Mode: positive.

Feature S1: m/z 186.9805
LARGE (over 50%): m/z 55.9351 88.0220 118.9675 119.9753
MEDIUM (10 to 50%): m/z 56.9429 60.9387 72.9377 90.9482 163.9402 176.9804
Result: Reads as inorganic or metal-containing ion. Estimated probability 0.80. It comes off at 9 s.

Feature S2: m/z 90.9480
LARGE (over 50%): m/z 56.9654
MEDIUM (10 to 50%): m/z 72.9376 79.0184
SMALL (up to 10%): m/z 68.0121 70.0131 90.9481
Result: Mass differences fit H2O to 72.9376. It comes off at 49 s.

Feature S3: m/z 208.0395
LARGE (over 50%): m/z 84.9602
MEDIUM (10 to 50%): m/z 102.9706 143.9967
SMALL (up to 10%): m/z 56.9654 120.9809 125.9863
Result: Reads as inorganic or metal-containing ion. Estimated probability 0.80. It comes off at 103 s.

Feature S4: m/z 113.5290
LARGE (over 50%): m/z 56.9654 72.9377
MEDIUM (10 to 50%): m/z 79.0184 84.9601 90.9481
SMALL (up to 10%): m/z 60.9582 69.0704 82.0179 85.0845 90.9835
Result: No confident match or formula. It comes off at 108 s.

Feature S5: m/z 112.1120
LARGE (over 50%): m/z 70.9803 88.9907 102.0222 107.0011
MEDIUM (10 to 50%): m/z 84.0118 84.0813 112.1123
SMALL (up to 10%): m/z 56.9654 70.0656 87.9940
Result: Ion formula C7H14N+; adduct and structure open. This scan alone may not settle the call. Much of the strong signal is not assigned to this ion. It comes off at 109 s.

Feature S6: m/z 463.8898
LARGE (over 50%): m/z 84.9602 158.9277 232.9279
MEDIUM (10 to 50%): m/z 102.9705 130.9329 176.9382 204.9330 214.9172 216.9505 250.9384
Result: Reads as inorganic or metal-containing ion. Estimated probability 0.65. It comes off at 116 s.

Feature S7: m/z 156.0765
LARGE (over 50%): m/z 110.0716 [C5H8N3+ loss of CH2O2]
MEDIUM (10 to 50%): m/z 83.0609 [C4H7N2+ loss of C2H3NO2] 86.9932 93.0452 [C5H5N2+ loss of CH5NO2] 100.0247 105.0036 128.0194 156.0768 [precursor]
SMALL (up to 10%): m/z 68.9827 95.0608 [C5H7N2+ loss of CH3NO2]
Result: [M+H]+ of C6H9N3O2; a weak lead is histidine, NC(Cc1c[nH]cn1)C(=O)O or something close to it. Estimated probability 0.70. It comes off at 122 s.
Chance of each structure for C6H9N3O2 [M+H]+: histidine, NC(Cc1c[nH]cn1)C(=O)O: 41% | something else: 59%

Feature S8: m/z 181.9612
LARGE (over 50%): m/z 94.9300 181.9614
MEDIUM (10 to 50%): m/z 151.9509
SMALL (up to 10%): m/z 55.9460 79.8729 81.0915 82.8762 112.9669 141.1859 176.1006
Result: Reads as inorganic or metal-containing ion. Estimated probability 0.80. It comes off at 127 s.

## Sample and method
Organism or sample type: Arabidopsis thaliana
Mass spectrometer: Q Exactive
Study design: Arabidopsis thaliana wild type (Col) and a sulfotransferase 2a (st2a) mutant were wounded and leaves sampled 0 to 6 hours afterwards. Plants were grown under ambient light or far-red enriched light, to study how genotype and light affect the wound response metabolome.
Genotype: sulfotransferase 2a mutant
Material: leaves
Setting: far-red enriched light
Method: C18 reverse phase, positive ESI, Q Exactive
Extract: methanol-water (1:1)
Time: 6 h after wounding
Treatment: wounding
Title: Athaliana WT mutant 0-6h positive mode
Repository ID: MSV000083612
